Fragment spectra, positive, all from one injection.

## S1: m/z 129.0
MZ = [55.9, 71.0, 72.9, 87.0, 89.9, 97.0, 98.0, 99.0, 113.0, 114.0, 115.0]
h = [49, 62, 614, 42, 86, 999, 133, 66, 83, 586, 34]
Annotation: Likely inorganic or metal-containing ion. Retention 0.7 min.

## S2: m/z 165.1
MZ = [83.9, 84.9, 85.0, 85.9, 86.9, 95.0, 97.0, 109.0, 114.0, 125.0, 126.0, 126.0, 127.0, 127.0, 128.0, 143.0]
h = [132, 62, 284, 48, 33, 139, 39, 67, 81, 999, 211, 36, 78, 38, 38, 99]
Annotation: Likely inorganic or metal-containing ion. Retention 3.0 min.

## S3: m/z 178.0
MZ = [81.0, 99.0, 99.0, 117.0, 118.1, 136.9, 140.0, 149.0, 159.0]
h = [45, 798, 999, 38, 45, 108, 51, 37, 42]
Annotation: Likely inorganic or metal-containing ion. Retention 7.0 min.

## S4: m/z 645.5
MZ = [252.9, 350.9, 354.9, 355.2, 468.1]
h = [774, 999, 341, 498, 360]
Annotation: Likely inorganic or metal-containing ion. Retention 8.3 min.

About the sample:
Run type: blank
Data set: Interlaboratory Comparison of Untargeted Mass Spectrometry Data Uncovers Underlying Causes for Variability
